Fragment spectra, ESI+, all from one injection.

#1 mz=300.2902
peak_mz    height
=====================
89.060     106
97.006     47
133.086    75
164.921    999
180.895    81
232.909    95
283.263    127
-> Tentative composition C18H38NO2+. Much of the strong signal is not assigned to this ion. The spectrum may be mixed. It comes off at 34.1 min. Energy setting: 27.5.

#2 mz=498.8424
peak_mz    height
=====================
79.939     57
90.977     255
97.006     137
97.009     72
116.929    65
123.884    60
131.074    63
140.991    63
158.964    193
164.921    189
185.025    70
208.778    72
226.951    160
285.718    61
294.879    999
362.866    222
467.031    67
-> Likely inorganic or metal-containing ion. The spectrum may be mixed. It comes off at 34.1 min. Energy setting: 27.5.

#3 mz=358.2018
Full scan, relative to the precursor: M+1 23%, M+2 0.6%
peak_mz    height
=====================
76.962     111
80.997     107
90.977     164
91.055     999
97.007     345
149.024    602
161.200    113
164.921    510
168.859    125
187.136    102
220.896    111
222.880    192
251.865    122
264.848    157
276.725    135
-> Tentative composition C21H28NO4+. Much of the strong signal is not assigned to this ion. It comes off at 34.1 min. Energy setting: 27.5.

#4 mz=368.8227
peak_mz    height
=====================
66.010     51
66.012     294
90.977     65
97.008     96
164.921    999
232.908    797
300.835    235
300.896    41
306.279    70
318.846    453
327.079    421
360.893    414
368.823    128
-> Likely inorganic or metal-containing ion. The spectrum may be mixed. It comes off at 34.1 min. Energy setting: 27.5.

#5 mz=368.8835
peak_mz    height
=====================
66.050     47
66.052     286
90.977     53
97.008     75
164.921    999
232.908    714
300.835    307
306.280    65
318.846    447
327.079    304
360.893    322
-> Likely inorganic or metal-containing ion. The spectrum may be mixed. It comes off at 34.1 min. Energy setting: 27.5.

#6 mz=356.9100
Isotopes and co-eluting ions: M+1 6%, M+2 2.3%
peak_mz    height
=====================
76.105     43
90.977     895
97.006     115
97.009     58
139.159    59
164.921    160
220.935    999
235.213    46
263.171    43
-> Likely inorganic or metal-containing ion. A better scan would help confirm this. It comes off at 34.1 min. Energy setting: 27.5.

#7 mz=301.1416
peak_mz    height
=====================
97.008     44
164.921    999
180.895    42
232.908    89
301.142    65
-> Ion formula C16H22NaO4+; adduct and structure open. This ion alone may not settle the call. Much of the strong signal is not assigned to this ion. The spectrum may be mixed. It comes off at 34.1 min. Energy setting: 27.5.

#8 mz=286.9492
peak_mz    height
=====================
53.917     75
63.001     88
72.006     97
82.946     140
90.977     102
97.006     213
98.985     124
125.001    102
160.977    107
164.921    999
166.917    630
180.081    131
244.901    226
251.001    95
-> Likely inorganic or metal-containing ion. The spectrum may be mixed. It comes off at 34.1 min. Energy setting: 27.5.

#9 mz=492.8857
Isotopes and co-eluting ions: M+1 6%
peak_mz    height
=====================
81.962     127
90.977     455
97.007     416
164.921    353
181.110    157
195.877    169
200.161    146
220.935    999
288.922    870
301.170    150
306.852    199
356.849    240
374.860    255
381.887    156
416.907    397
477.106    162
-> Likely inorganic or metal-containing ion. It comes off at 34.1 min. Energy setting: 27.5.

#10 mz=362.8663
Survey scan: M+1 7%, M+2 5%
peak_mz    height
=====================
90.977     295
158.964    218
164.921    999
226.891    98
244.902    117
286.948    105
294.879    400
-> Likely inorganic or metal-containing ion. It comes off at 34.1 min. Energy setting: 27.5.

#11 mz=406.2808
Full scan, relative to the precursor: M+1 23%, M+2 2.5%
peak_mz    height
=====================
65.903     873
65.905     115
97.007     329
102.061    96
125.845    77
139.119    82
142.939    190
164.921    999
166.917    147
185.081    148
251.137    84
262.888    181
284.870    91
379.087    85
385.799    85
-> Tentative composition C20H40NO7+. The call may need more than this one scan. Much of the strong signal is not assigned to this ion. It comes off at 34.1 min. Energy setting: 27.5.

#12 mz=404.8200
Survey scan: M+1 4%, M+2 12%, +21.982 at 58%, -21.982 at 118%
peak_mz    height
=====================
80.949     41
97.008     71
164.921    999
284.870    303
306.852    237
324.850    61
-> Likely inorganic or metal-containing ion. It comes off at 34.1 min. Energy setting: 27.5.

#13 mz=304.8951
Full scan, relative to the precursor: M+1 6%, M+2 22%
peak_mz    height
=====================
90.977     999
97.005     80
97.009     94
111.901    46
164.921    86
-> Likely inorganic or metal-containing ion. A better scan would help confirm this. It comes off at 34.1 min. Energy setting: 27.5.

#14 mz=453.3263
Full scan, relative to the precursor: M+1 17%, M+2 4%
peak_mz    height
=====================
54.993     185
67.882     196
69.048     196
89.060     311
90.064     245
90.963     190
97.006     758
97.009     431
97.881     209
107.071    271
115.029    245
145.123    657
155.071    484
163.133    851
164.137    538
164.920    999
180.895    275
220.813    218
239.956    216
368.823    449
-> Ion formula C22H46NO8+; adduct and structure open. The selected precursor is its M+1 isotope peak. It comes off at 34.2 min. Energy setting: 27.5.

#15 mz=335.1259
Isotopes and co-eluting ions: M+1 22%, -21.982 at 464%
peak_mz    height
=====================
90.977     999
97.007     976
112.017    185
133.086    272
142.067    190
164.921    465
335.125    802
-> Ion formula C19H20NaO4+; adduct and structure open. This ion alone may not settle the call. Much of the strong signal is not assigned to this ion. It comes off at 34.2 min. Energy setting: 27.5.

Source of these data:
Source: Homo sapiens
MS platform: Thermo Q Exactive Orbitrap
Extract: ACN phase
Material: Adipocyte spheroids
Time: day 6
Method: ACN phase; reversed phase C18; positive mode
Treatment: adipogenic differentiation cocktail
Strain: TERT-hWA
Title: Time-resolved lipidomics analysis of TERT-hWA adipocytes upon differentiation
